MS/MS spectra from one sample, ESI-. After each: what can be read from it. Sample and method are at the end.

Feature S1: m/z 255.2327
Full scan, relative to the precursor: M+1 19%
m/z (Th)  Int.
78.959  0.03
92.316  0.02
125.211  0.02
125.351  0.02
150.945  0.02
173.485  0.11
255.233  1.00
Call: Tentative composition C16H31O2-. A better scan would help confirm this. Observed at 414 s. Collision energy 30.

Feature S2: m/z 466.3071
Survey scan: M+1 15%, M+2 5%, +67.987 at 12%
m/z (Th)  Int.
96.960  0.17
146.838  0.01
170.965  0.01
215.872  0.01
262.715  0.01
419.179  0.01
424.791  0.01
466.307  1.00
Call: C27H45O4S-; most likely C27H46O4S as [M-H]-. No structure assigned. Likely class: Steroids and steroid derivatives. The selected precursor is its M+1 isotope peak. Observed at 420 s. Collision energy 30.

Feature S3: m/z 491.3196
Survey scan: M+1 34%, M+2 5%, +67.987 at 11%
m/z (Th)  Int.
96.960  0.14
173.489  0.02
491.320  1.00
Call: [M-H]- of C29H48O4S; probably CCC(C=CC(C)C1CCC2C3CC=C4CC(OS(=O)(=O)O)CCC4(C)C3CCC12C)C(C)C or a near isomer. A better scan would help confirm this. Observed at 418 s. Collision energy 30.
Assigned peaks: 491.320 C29H47O4S- (precursor); 96.960 HO4S-
Structure candidates for C29H48O4S [M-H]-, most likely first: CCC(C=CC(C)C1CCC2C3CC=C4CC(OS(=O)(=O)O)CCC4(C)C3CCC12C)C(C)C (0.24); Hymenosulfate, CC(=CC(C)C1CCC2C3CC=C4CC(OS(=O)(=O)O)CCC4(C)C3CCC12C)C(C)C(C)C (0.09); C=C(C)C(C)C(C)CC(C)C1CCC2C3CC=C4CC(OS(=O)(=O)O)CCC4(C)C3CCC12C (0.08); C=C(C)C(C)C=CC(C)C1CCC2(C)C3CCC4CC(OS(=O)(=O)O)CCC4(C)C3CCC12C (0.06); none of these (0.53)

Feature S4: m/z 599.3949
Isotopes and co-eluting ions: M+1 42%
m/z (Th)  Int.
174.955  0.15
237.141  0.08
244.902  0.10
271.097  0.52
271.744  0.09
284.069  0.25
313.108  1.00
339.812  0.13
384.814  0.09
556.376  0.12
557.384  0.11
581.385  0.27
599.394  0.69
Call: Mass differences fit H2O to 581.385, C2H2O to 557.384. Observed at 419 s. Collision energy 30.

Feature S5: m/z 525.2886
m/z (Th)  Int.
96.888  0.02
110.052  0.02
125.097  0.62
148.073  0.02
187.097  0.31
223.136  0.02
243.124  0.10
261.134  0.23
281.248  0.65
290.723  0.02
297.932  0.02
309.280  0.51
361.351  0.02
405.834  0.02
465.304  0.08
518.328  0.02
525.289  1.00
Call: Candidate ion formulas, none certain: C28H45O7S- 0.71; C31H41O7- 0.16. Top candidate: [M-H]- of C28H46O7S. If C28H45O7S-: peaks explained: 309.280 C20H37O2-, 281.248 C18H33O2-, 261.134 C12H21O6-, 243.124 C12H19O5-, 187.097 C9H15O4-, 125.097 C8H13O-. The spectrum may be mixed. Observed at 412 s. Collision energy 30.

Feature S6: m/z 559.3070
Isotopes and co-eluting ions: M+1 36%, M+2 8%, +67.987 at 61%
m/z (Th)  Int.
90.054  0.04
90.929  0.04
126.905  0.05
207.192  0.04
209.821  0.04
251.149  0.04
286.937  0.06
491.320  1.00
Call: Tentatively CCC(C=CC(C)C1CCC2C3CC=C4CC(OS(=O)(=O)O)CCC4(C)C3CCC12C)C(C)C or a related isomer (C29H48O4S, [M-H+HCOONa]-). Another ion of the same compound would help confirm this. Observed at 420 s. Collision energy 30.

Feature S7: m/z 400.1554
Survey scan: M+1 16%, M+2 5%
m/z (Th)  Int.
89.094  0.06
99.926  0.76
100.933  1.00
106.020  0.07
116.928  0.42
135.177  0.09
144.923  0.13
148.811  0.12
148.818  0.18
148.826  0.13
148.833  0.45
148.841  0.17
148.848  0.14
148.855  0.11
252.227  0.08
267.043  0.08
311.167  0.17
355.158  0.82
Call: Reads as metal adduct ion. Observed at 420 s. Collision energy 30.

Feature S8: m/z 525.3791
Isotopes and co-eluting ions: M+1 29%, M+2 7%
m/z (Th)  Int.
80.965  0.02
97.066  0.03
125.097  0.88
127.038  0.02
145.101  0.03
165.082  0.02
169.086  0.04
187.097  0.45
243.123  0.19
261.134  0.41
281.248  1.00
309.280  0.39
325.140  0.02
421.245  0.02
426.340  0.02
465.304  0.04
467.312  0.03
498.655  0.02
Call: Tentative composition C30H53O7-. Observed at 417 s. Collision energy 30.
Assigned peaks: 309.280 C20H37O2-; 281.248 C18H33O2-; 261.134 C12H21O6-; 243.123 C12H19O5-; 187.097 C9H15O4-; 125.097 C8H13O-

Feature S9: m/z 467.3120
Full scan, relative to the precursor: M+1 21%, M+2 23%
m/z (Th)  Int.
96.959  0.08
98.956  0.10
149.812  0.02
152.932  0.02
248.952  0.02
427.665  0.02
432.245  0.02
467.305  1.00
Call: Ion formula C27H45O4S-; adduct and structure open. The selected precursor is its M+2 isotope peak. Observed at 414 s. Collision energy 30.

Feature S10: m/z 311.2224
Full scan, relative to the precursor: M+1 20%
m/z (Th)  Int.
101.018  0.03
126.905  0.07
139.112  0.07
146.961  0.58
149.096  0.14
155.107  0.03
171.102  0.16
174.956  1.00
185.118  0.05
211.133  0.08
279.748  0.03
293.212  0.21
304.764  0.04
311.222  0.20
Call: Tentative composition C18H31O4-. Much of the strong signal is not assigned to this ion. Observed at 412 s. Collision energy 30.

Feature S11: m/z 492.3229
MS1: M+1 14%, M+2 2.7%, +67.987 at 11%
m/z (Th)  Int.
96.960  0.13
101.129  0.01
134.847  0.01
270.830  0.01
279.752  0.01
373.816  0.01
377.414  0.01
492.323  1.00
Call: [M-H]- of C29H48O4S; probably CCC(C=CC(C)C1CCC2C3CC=C4CC(OS(=O)(=O)O)CCC4(C)C3CCC12C)C(C)C or a near isomer. The selected precursor is its M+1 isotope peak. Observed at 412 s. Collision energy 30.

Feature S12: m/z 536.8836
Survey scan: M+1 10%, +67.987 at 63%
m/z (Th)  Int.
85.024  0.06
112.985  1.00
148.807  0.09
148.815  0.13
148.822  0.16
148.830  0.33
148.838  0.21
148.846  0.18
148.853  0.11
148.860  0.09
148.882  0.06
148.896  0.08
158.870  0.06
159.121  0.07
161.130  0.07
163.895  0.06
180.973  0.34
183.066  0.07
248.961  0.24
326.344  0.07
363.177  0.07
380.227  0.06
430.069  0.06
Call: Reads as inorganic or metal-containing ion. Observed at 412 s. Collision energy 30.

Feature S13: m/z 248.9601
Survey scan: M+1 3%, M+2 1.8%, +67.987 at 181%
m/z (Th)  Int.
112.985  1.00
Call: Reads as inorganic or metal-containing ion. Observed at 413 s. Collision energy 30.

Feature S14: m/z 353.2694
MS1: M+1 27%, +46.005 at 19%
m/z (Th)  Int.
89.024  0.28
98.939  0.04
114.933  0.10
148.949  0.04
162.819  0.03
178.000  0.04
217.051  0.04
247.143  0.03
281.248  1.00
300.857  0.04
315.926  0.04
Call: Tentatively the lipid FA 18:1 ester of lactic acid (C21H38O4, [M-H]-). A better scan would help confirm this. Observed at 419 s. Collision energy 30.
Assigned peaks: 281.248 C18H33O2- (C3H4O2 lost); 89.024 C3H5O3-

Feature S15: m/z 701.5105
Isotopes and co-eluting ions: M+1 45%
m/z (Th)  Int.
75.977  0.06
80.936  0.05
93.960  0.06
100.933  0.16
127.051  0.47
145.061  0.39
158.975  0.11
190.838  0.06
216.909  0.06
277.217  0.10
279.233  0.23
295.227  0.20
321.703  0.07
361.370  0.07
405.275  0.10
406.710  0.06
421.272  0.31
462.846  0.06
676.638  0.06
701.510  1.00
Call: Candidate ion formulas, none certain: C41H69N2O7- 0.40. Observed at 412 s. Collision energy 30.

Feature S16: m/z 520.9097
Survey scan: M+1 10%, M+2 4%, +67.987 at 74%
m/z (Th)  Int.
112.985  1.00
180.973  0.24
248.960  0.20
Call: Reads as inorganic or metal-containing ion. Observed at 415 s. Collision energy 30.

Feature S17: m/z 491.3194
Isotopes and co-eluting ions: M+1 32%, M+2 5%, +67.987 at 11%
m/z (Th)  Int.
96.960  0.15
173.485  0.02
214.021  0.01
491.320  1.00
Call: [M-H]- of C29H48O4S; probably CCC(C=CC(C)C1CCC2C3CC=C4CC(OS(=O)(=O)O)CCC4(C)C3CCC12C)C(C)C or a near isomer. A better scan would help confirm this. Observed at 411 s. Collision energy 30.
Assigned peaks: 491.320 C29H47O4S- (precursor); 96.960 HO4S-
Structure candidates for C29H48O4S [M-H]-, most likely first: CCC(C=CC(C)C1CCC2C3CC=C4CC(OS(=O)(=O)O)CCC4(C)C3CCC12C)C(C)C (0.24); Hymenosulfate, CC(=CC(C)C1CCC2C3CC=C4CC(OS(=O)(=O)O)CCC4(C)C3CCC12C)C(C)C(C)C (0.10); C=C(C)C(C)C(C)CC(C)C1CCC2C3CC=C4CC(OS(=O)(=O)O)CCC4(C)C3CCC12C (0.08); CC(C)C(CCC(C)C1CCC2C3CC=C4C5CC5(C)CCC4(C)C3CCC12C)OS(=O)(=O)O (0.08); C=C(C)C(C)C=CC(C)C1CCC2(C)C3CCC4CC(OS(=O)(=O)O)CCC4(C)C3CCC12C (0.06); none of these (0.44)

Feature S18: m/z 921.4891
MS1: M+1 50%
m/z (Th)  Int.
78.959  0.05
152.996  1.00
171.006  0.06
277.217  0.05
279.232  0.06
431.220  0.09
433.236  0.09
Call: Tentatively CCC=CC=CC=CCCCCCCCCCC(=O)OCC(O)COP(=O)(O)OCC(O)COP(=O)(O)OCC(O)COC(=O)CCCCCCCCC=CC=CCCCCC or a related isomer (C45H80O15P2, [M-H]-). Likely class: Glycerophospholipids. Observed at 413 s. Collision energy 30.
Assigned peaks: 279.232 C18H31O2-; 277.217 C18H29O2-; 171.006 C3H8O6P-; 152.996 C3H6O5P-; 78.959 O3P-
Structure candidates for C45H80O15P2 [M-H]-, most likely first: CCC=CC=CC=CCCCCCCCCCC(=O)OCC(O)COP(=O)(O)OCC(O)COP(=O)(O)OCC(O)COC(=O)CCCCCCCCC=CC=CCCCCC (0.42); none of these (0.58)

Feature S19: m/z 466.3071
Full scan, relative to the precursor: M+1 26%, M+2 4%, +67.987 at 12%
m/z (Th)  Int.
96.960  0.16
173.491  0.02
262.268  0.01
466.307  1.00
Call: Tentatively cholesterol sulfate, CC(C)CCCC(C)C1CCC2C3CC=C4CC(OS(=O)(=O)O)CCC4(C)C3CCC12C or a related isomer (C27H46O4S, [M-H]-). Likely class: Steroids and steroid derivatives. The selected precursor is its M+1 isotope peak. Observed at 413 s. Collision energy 30.

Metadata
Species: Helicoverpa armigera
MS platform: Thermo Fusion Tribrid Orbitrap
Medium: artificial diet
Material: whole larvae
Treatment: artificial diet (control)
Method: negative mode
Time: early response (0.5-6 h)
Sample: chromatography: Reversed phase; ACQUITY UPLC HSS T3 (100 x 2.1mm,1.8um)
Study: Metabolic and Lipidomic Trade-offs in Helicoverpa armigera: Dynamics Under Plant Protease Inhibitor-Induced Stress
